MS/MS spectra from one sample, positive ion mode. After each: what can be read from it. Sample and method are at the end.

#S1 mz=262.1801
strong (>30%): 244.1697 [C16H22NO+ (H2O lost)] 262.1797 [C16H24NO2+ precursor]
medium (5-30%): 229.1473 245.1702
weak (<5%): 108.0856 123.1112 145.0085 145.0912 171.0358 173.0884 175.0431 186.0864 186.1235 188.1059 [C12H14NO+ (C4H10O lost)] 189.1146 199.1688 230.1429 231.1470 232.1665 242.0527 243.0009 246.0502 246.1715 260.1602
Result: Likely formula C16H23NO2 ([M+H]+, ion C16H24NO2+). This scan alone may not settle the call. Retention 5.7 min.

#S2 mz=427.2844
strong (>30%): 147.0798 [C10H11O+] 171.0796 [C12H11O+] 173.0958 [C12H13O+] 409.2735 [C27H37O3+ (H2O lost)] 427.2858 [C27H39O4+ precursor]
medium (5-30%): 95.0839 109.1038 121.0643 [C8H9O+] 133.1037 145.0991 147.1131 149.1348 159.0784 161.0950 [C11H13O+] 174.0966 175.1096 187.1108 [C13H15O+] 211.1087 215.1415 [C15H19O+] 225.1282 [C16H17O+] 237.1837 [C15H25O2+] 251.1976 255.1784 265.1591 [C19H21O+] 267.1739 [C19H23O+] 275.1992 [C18H27O2+] 295.2086 363.2715 364.2686 382.2914 391.2612 [C27H35O2+ (2 H2O lost)] 393.2778 410.2740 411.2907 420.1799 425.2193
Result: Ion formula probably C27H39O4+. Likely class: Steroids and steroid derivatives. Retention 5.7 min.
Structure candidates for C27H38O4 [M+H]+, most likely first: 8% CC(CCCC(C)C1C(=O)CC2C3CCC4=CC(=O)C=CC4(C)C3CCC21C)C(=O)O | 5% CC1CCC(C(C)C2CCC3C4C(O)CC5=CC(=O)C=CC5(C)C4CCC23C)OC1=O (in silico) | 87% something else

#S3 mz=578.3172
strong (>30%): 201.1635 [C15H21+] 501.2688 [C25H41O10+ (C2H7NO2 lost)]
medium (5-30%): 95.0856 [C7H11+] 145.1006 [C11H13+] 202.1664 261.1844 [C17H25O2+] 321.2073 [C19H29O4+] 441.2480 [C23H37O8+] 502.2734 503.2773 578.3184 [C27H48NO12+ precursor]
weak (<5%): 91.0516 107.0854 117.0680 119.0825 131.0850 [C10H11+] 133.1000 [C10H13+] 135.1161 137.0981 159.1184 259.2085 262.1883 279.1965 319.2278 381.2327 439.2684 442.2557 498.2744 499.2836 500.2946 523.2485 576.3347
Result: Ion formula probably C27H48NO12+. Retention 5.7 min.

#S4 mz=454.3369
strong (>30%): 199.1689 [C12H23O2+]
medium (5-30%): 133.0867 200.1738 437.1834 437.3101 [C22H45O8+ (NH3 lost)] 452.2296 454.3383 [C22H48NO8+ precursor]
weak (<5%): 85.0665 99.0452 105.0648 109.0933 127.1148 131.0857 173.0772 180.0962 192.1285 199.1197 209.1335 213.0750 231.1079 243.2020 250.1660 [C11H24NO5+] 273.9905 276.1254 305.7193 331.1938 341.0633 396.2735 399.3275 407.6696 418.8915 420.0078 429.2141 435.0357 439.3090 451.2866
Result: [M+NH4]+ of C22H44O8; best candidate, uncertain: CCCCCCCCCC(=O)OCCOCCOCCOCCOCCOCCO. Likely class: Fatty Acyls. This scan alone may not settle the call. Retention 5.7 min.
Structure candidates for C22H44O8 [M+NH4]+, most likely first: 69% CCCCCCCCCC(=O)OCCOCCOCCOCCOCCOCCO | 31% something else

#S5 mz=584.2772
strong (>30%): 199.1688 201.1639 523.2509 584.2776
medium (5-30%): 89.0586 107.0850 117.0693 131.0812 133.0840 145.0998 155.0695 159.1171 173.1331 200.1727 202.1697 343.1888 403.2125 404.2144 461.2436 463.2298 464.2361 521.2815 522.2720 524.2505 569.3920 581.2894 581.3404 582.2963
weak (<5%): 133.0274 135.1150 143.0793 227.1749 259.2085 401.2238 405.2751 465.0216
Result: Ion formula probably C27H44NaO12+. What was isolated is the M+1 isotope of that ion. Retention 5.7 min.

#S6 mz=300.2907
strong (>30%): 282.2768 [C18H36NO+ (H2O lost)]
medium (5-30%): 95.0829 211.2025 212.2460 252.2676 [C17H34N+ (CH4O2 lost)] 264.2632 283.2825
weak (<5%): 81.0555 82.0718 83.0529 91.0539 109.1004 [C8H13+] 116.9763 118.0922 125.9659 138.1275 [C9H16N+] 141.1218 149.1287 158.9751 161.1292 179.1108 194.1634 205.1568 207.1003 235.2476 253.2552 263.2282 265.2669 273.2173 280.3523 282.2267 282.8822 283.1750 285.2181 286.0851 296.0779
Result: Likely formula C18H37NO2 ([M+H]+, ion C18H38NO2+). Retention 5.8 min.

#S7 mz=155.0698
strong (>30%): 155.0704 [C8H11O3+ precursor]
medium (5-30%): 81.0338 [C5H5O+ (C3H6O2 lost)] 81.0713 95.0484 [C6H7O+ (C2H4O2 lost)] 96.0557 97.0654 [C6H9O+ (C2H2O2 lost)] 111.0444 [C6H7O2+ (C2H4O lost)] 113.9655 127.0691 128.0786 131.9713 140.0451
Result: Ion formula probably C8H11O3+. This scan alone may not settle the call. Retention 5.8 min.

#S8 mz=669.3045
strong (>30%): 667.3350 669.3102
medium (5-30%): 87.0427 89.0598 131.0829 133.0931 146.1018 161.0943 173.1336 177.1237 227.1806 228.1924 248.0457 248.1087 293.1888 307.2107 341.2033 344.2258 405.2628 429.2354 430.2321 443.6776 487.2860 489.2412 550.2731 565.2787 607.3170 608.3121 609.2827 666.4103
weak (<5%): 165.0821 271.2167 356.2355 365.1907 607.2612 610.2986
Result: Ion formula probably C31H50NaO14+. This scan alone may not settle the call. Retention 5.8 min.

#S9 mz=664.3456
strong (>30%): 171.1203 227.1792 [C17H23+] 285.2204 [C20H29O+] 287.2044 585.3209 [C38H41N4O2+ (CH5NO3 lost)] 587.3087 [C33H41N5O5+•] 664.3489 [C39H46N5O5+ precursor]
medium (5-30%): 89.0579 95.0850 [C7H11+] 119.0838 121.1025 129.0651 [C5H9N2O2+] 131.0828 133.0866 143.0831 145.1005 [C11H13+] 147.1147 159.1157 [C12H15+] 161.1414 183.1190 187.1506 228.1776 341.3077 345.2446 [C25H31N+•] 347.2229 348.2368 [C18H30N5O2+] 525.2966 [C35H41O4+] 527.2854 [C31H37N5O3+•] 547.2812 588.3439 589.3167 [C37H41N4O3+ (C2H5NO2 lost)] 605.2831 607.3037 [C37H41N3O5+•] 609.2909 [C35H39N5O5+•] 661.4250 662.4026
Result: Ion formula probably C39H46N5O5+. This scan alone may not settle the call. Retention 5.8 min.

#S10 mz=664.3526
strong (>30%): 227.1801 [C17H23+] 587.3060 [C29H47O12+ (C2H7NO2 lost)]
medium (5-30%): 91.0531 [C7H7+] 95.0847 [C7H11+] 121.1006 [C9H13+] 129.0691 [C10H9+] 133.0965 145.1019 [C11H13+] 147.1177 155.0933 157.1013 [C12H13+] 159.1173 [C12H15+] 168.1106 171.1162 [C13H15+] 172.1243 173.1322 [C13H17+] 185.1318 [C14H17+] 186.1354 187.1451 221.1403 228.1829 285.2179 287.2011 [C19H27O2+] 288.2086 [C19H28O2+•] 347.2230 348.2157 [C20H30NO4+] 408.2493 527.2827 [C27H43O10+] 547.2817 585.3333 586.3413 588.3066 607.3105 661.3961 662.3749 664.3483 [C31H54NO14+ precursor]
Result: Ion formula probably C31H54NO14+. Another ion of the same compound would help confirm this. Retention 5.9 min.

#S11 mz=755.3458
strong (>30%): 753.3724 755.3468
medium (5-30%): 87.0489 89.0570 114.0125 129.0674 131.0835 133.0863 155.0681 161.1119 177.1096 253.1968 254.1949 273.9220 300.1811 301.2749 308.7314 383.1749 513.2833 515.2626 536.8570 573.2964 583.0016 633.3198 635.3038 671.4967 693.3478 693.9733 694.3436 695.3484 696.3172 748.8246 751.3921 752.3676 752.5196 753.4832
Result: Ion formula probably C35H56NaO16+. Another ion of the same compound would help confirm this. Retention 5.9 min.

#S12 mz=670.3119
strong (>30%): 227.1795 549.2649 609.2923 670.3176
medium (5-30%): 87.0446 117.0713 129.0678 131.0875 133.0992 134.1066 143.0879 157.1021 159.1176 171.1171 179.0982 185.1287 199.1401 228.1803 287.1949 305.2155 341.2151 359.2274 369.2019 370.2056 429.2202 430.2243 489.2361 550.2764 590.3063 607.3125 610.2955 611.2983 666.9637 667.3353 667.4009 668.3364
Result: Ion formula probably C31H50NaO14+. What was isolated is the M+1 isotope of that ion. Retention 5.9 min.

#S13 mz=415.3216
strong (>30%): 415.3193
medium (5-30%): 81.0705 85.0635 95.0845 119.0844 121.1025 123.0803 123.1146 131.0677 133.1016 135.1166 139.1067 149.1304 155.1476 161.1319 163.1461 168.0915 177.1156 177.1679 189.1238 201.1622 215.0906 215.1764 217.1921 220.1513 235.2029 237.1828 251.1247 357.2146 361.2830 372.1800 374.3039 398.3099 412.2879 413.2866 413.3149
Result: Ion formula probably C27H43O3+. This scan alone may not settle the call. Retention 5.9 min.

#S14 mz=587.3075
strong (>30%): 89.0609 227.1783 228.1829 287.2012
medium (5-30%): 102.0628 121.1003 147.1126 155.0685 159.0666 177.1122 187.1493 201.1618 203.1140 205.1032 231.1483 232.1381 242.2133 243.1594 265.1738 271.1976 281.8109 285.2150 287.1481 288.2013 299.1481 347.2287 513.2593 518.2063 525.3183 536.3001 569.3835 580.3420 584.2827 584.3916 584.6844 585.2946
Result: Ion formula probably C29H47O12+. This scan alone may not settle the call. Retention 5.9 min.

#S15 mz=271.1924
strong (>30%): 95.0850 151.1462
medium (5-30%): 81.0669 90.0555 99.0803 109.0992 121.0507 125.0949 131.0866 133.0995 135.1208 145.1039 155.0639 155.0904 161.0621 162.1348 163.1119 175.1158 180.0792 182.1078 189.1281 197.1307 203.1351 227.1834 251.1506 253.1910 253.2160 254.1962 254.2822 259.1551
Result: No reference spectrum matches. No confident formula. Fragments with one fitting formula: 95.0850 C7H11+. Retention 5.9 min.

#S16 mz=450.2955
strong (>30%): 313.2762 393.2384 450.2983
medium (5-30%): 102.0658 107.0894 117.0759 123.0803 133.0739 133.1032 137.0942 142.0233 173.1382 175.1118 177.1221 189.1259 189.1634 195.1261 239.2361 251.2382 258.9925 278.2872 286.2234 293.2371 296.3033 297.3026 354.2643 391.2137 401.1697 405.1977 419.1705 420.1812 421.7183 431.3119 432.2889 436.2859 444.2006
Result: Ion formula probably C22H45NO6P+. This scan alone may not settle the call. Retention 5.9 min.

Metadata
Organism or sample type: Homo sapiens
Acquired on: maXis
Study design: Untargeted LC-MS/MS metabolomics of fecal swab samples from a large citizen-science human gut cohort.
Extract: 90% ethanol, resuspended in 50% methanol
Material: feces
Study: AmericanGut3K dataset
